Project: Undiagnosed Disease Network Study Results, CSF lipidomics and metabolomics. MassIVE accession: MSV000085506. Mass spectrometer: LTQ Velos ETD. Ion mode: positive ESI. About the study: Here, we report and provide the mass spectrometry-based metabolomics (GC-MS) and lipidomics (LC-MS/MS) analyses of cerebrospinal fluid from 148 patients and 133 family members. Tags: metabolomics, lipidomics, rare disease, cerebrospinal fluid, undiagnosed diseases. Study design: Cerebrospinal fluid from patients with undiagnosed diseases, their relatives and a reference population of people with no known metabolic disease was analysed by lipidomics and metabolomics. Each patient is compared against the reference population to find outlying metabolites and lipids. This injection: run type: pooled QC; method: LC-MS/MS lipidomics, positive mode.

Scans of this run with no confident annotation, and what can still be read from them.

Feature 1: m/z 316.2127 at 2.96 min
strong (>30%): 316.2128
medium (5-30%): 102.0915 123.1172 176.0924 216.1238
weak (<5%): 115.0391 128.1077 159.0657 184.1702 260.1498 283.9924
Tentatively COC(=O)CCC(=O)OCCN1C(C)(C)CC(O)CC1(C)C (C16H29NO5, [M+H]+).
Peak formulas, by exact mass: 102.0915: C5H12NO+; 123.1172: C9H15+; 159.0657: C7H11O4+; 176.0924: C7H14NO4+; 184.1702: C11H22NO+; 216.1238: C10H18NO4+; 260.1498: C12H22NO5+ loss of C4H8; 316.2128: precursor
Possible structures for C16H29NO5 [M+H]+ (probability): COC(=O)CCC(=O)OCCN1C(C)(C)CC(O)CC1(C)C: 63%; C=C(CC(=O)OC)OOCCN1C(C)(C)CC(O)CC1(C)C: 6%; COC(=O)CCC(=O)OCCN1C(C)(C)CCC(O)C1(C)C: 3%; other: 28%

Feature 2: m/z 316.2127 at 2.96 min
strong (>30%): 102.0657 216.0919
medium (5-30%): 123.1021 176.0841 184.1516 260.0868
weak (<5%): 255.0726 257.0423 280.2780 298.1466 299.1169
The ion is C16H30NO5+. This scan alone may not settle the call. Much of the strong signal is not assigned to this ion.

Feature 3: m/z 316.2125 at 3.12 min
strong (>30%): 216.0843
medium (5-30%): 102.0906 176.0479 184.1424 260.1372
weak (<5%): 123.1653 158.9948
The ion is C16H30NO5+. This scan alone may not settle the call. Much of the strong signal is not assigned to this ion.

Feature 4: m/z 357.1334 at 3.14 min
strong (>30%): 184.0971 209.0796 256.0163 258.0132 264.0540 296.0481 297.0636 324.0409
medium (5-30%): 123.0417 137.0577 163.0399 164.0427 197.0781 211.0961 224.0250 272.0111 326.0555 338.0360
Best ion formula, uncertain: C12H25N2O8S+. This scan alone may not settle the call.

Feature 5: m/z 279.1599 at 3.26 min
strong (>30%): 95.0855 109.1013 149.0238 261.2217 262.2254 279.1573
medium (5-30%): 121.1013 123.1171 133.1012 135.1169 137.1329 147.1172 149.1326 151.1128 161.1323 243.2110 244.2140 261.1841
The ion is C16H23O4+.
Peak formulas, by exact mass: 95.0855: C7H11+; 109.1013: C8H13+; 121.1013: C9H13+; 123.1171: C9H15+; 133.1012: C10H13+; 135.1169: C10H15+; 137.1329: C10H17+; 147.1172: C11H15+; 149.0238: C8H5O3+; 149.1326: C11H17+; 151.1128: C10H15O+; 161.1323: C12H17+; 279.1573: precursor

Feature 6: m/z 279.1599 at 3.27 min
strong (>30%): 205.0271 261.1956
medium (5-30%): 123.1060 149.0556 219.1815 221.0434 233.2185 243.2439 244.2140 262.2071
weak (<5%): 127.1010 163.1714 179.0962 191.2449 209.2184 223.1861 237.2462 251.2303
The ion is C16H23O4+. This scan alone may not settle the call. Much of the strong signal is not assigned to this ion.

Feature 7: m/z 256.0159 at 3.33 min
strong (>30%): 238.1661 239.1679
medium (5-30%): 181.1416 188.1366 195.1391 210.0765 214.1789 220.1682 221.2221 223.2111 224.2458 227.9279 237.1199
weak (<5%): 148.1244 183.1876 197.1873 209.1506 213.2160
Best ion formula, uncertain: C9H8Cl2N5+.

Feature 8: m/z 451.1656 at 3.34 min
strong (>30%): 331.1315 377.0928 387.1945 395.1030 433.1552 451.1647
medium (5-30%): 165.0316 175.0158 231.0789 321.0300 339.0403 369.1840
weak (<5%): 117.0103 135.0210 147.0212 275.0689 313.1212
Neutral losses: H2O to 433.1552, C4H8 to 395.1030. Tentative formulas, best first: C19H33O8P2+ (score 0.55, explains 100%); C24H29NaO5P+ (score 0.09, explains 100%). The first would be C19H32O8P2 as [M+H]+. If C19H33O8P2+: main product ions: 433.1552 C19H31O7P2+, 395.1030 C15H25O8P2+, 377.0928 C15H23O7P2+, 369.1840 C19H30O5P+, 339.0403 C11H17O8P2+, 321.0300 C11H15O7P2+, 313.1212 C15H22O5P+, 231.0789 C10H16O4P+, 175.0158 C6H8O4P+, 165.0316 C5H10O4P+.

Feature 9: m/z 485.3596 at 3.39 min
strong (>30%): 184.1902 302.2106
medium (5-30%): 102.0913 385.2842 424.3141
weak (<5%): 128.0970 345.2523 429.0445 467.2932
Ion C26H49N2O6+, likely [M+H]+ of C26H48N2O6; structure open. This scan alone may not settle the call.
Peak formulas, by exact mass: 102.0913: C5H12NO+
Possible structures for C26H48N2O6 [M+H]+ (probability): CC1(C)CC(OC(=O)CCC(=O)OC2CC(C)(C)N(CCO)C(C)(C)C2)CC(C)(C)N1CCO: 44%; CCON1C(C)(C)CC(OC(=O)CCC(=O)OC2CC(C)(C)N(OCC)C(C)(C)C2)CC1(C)C: 5%; other: 51%

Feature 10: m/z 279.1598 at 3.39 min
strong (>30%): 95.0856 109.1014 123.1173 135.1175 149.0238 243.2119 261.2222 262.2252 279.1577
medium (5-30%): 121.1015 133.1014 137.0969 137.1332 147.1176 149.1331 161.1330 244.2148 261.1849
Ion C16H23O4+, likely [M+H]+ of C16H22O4; structure open.
Peak formulas, by exact mass: 95.0856: C7H11+; 109.1014: C8H13+; 121.1015: C9H13+; 123.1173: C9H15+; 133.1014: C10H13+; 135.1175: C10H15+; 137.0969: C9H13O+; 137.1332: C10H17+; 147.1176: C11H15+; 149.0238: C8H5O3+; 149.1331: C11H17+; 161.1330: C12H17+; 279.1577: precursor
Possible structures for C16H22O4 [M+H]+ (probability): Dibutyl phthalate, CCCCOC(=O)c1ccccc1C(=O)OCCCC: 14%; Diisobutyl phthalate, CC(C)COC(=O)c1ccccc1C(=O)OCC(C)C: 11%; MEHP, CCCCC(CC)COC(=O)c1ccccc1C(=O)O: 4%; Octyl hydrogen phthalate, CCCCCCCCOC(=O)c1ccccc1C(=O)O: 3%; other: 68%

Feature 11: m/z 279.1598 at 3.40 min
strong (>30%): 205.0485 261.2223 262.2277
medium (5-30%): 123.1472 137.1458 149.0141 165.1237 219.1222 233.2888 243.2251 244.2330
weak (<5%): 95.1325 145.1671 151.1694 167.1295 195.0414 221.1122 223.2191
The ion is C16H23O4+. This scan alone may not settle the call. Much of the strong signal is not assigned to this ion.

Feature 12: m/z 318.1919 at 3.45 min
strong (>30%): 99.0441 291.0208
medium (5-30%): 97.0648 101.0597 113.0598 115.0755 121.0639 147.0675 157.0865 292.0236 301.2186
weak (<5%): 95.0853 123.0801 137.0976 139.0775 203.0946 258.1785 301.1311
Ion C15H28NO6+, likely [M+NH4]+ of C15H24O6; structure open. This scan alone may not settle the call.
Peak formulas, by exact mass: 95.0853: C7H11+; 97.0648: C6H9O+; 99.0441: C5H7O2+; 101.0597: C5H9O2+; 113.0598: C6H9O2+; 115.0755: C6H11O2+; 123.0801: C8H11O+; 157.0865: C8H13O3+

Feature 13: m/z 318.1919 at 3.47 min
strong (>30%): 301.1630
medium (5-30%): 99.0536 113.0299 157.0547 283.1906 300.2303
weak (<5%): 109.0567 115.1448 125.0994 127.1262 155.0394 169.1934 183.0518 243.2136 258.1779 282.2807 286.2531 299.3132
Best ion formula, uncertain: C15H28NO6+. This scan alone may not settle the call.

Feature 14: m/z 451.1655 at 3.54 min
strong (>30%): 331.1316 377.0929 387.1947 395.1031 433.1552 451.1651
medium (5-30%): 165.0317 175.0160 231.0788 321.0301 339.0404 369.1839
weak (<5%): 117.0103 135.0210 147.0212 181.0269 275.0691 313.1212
Neutral losses: H2O to 433.1552, C4H8 to 395.1031. Tentative formulas, best first: C19H33O8P2+ (score 0.61, explains 100%); C24H29NaO5P+ (score 0.11, explains 100%). The first would be C19H32O8P2 as [M+H]+. If C19H33O8P2+: fragments: 433.1552 C19H31O7P2+, 395.1031 C15H25O8P2+, 377.0929 C15H23O7P2+, 369.1839 C19H30O5P+, 339.0404 C11H17O8P2+, 321.0301 C11H15O7P2+, 313.1212 C15H22O5P+, 231.0788 C10H16O4P+, 175.0160 C6H8O4P+, 165.0317 C5H10O4P+.

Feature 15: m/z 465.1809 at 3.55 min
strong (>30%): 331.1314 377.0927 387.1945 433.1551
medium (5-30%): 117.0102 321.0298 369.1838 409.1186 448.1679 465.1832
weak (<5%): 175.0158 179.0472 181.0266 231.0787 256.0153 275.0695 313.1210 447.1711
Neutral losses: CH4O to 433.1551, C4H8 to 409.1186. Tentative formulas, best first: C20H35O8P2+ (score 0.67, explains 93%). The first would be C20H34O8P2 as [M+H]+. If C20H35O8P2+: fragments: 447.1711 C20H33O7P2+, 433.1551 C19H31O7P2+, 409.1186 C16H27O8P2+, 377.0927 C15H23O7P2+, 369.1838 C19H30O5P+, 321.0298 C11H15O7P2+, 313.1210 C15H22O5P+, 181.0266 C5H10O5P+.

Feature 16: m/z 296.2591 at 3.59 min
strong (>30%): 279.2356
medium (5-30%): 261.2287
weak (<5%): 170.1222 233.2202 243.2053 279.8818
The ion is C18H34NO2+. This scan alone may not settle the call.

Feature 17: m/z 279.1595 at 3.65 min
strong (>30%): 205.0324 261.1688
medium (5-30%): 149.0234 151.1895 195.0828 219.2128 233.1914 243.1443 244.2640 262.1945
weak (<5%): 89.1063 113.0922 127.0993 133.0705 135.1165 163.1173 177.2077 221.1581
Ion C16H23O4+, likely [M+H]+ of C16H22O4; structure open. Much of the strong signal is not assigned to this ion.

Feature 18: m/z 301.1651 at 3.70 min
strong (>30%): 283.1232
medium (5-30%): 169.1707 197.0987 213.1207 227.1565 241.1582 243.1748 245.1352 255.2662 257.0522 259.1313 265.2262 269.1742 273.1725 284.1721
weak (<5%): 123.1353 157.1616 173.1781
Best ion formula, uncertain: C15H25O6+. Another ion of the same compound would help confirm this.

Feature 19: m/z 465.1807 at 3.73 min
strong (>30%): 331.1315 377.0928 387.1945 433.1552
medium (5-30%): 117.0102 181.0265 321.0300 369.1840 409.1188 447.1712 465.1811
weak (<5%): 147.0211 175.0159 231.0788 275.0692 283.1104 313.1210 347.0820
Neutral losses: CH4O to 433.1552, C4H8 to 409.1188. Tentative formulas, best first: C20H35O8P2+ (score 0.66, explains 100%). The first would be C20H34O8P2 as [M+H]+. If C20H35O8P2+: fragment formulas: 447.1712 C20H33O7P2+, 433.1552 C19H31O7P2+, 409.1188 C16H27O8P2+, 377.0928 C15H23O7P2+, 369.1840 C19H30O5P+, 321.0300 C11H15O7P2+, 313.1210 C15H22O5P+, 181.0265 C5H10O5P+.

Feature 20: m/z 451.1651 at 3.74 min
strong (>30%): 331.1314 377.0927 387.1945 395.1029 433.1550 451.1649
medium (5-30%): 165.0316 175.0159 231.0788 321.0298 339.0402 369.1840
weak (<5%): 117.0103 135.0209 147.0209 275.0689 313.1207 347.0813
Neutral losses: H2O to 433.1550, C4H8 to 395.1029. Tentative formulas, best first: C19H33O8P2+ (score 0.64, explains 100%); C24H29NaO5P+ (score 0.13, explains 100%). The first would be C19H32O8P2 as [M+H]+. If C19H33O8P2+: fragment formulas: 433.1550 C19H31O7P2+, 395.1029 C15H25O8P2+, 377.0927 C15H23O7P2+, 369.1840 C19H30O5P+, 339.0402 C11H17O8P2+, 321.0298 C11H15O7P2+, 313.1207 C15H22O5P+, 231.0788 C10H16O4P+, 175.0159 C6H8O4P+, 165.0316 C5H10O4P+.

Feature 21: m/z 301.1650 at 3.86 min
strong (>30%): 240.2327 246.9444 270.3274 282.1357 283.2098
Best ion formula, uncertain: C15H25O6+. Another ion of the same compound would help confirm this.

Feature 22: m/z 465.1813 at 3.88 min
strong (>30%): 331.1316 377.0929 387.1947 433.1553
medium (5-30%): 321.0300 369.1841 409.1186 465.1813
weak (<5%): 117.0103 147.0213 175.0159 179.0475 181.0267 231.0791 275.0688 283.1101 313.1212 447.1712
Neutral losses: CH4O to 433.1553, C4H8 to 409.1186. Tentative formulas, best first: C20H35O8P2+ (score 0.58, explains 100%). The first would be C20H34O8P2 as [M+H]+. If C20H35O8P2+: peaks explained: 447.1712 C20H33O7P2+, 433.1553 C19H31O7P2+, 409.1186 C16H27O8P2+, 377.0929 C15H23O7P2+, 369.1841 C19H30O5P+, 321.0300 C11H15O7P2+, 313.1212 C15H22O5P+, 181.0267 C5H10O5P+.

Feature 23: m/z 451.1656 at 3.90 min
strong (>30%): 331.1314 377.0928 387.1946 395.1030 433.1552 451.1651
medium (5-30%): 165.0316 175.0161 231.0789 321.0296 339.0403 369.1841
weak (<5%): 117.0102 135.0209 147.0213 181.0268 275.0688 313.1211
Neutral losses: H2O to 433.1552, C4H8 to 395.1030. Tentative formulas, best first: C19H33O8P2+ (score 0.54, explains 100%); C24H29NaO5P+ (score 0.09, explains 100%). The first would be C19H32O8P2 as [M+H]+. If C19H33O8P2+: assigned ions: 433.1552 C19H31O7P2+, 395.1030 C15H25O8P2+, 377.0928 C15H23O7P2+, 369.1841 C19H30O5P+, 339.0403 C11H17O8P2+, 321.0296 C11H15O7P2+, 313.1211 C15H22O5P+, 231.0789 C10H16O4P+, 175.0161 C6H8O4P+, 165.0316 C5H10O4P+.

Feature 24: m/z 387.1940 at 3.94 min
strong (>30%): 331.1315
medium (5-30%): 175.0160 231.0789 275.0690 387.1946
Neutral losses: C4H8 to 331.1315. Tentative formulas, best first: C19H32O6P+ (score 0.46, explains 100%).

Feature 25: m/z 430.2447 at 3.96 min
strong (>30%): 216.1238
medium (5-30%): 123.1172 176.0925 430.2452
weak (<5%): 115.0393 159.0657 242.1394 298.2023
[M+H]+ of C21H35NO8, probably COC(=O)CCC(=O)OCCN1C(C)(C)CC(OC(=O)CCC(=O)OC)CC1(C)C. Class: Carboxylic acids and derivatives.
Peak formulas, by exact mass: 123.1172: C9H15+; 159.0657: C7H11O4+ from *CCOC(=O)CCC(=O)OC; 176.0925: C7H14NO4+; 216.1238: C10H18NO4+; 242.1394: C12H20NO4+; 430.2452: precursor
Possible structures for C21H35NO8 [M+H]+ (probability): COC(=O)CCC(=O)OCCN1C(C)(C)CC(OC(=O)CCC(=O)OC)CC1(C)C: 77%; other: 23%
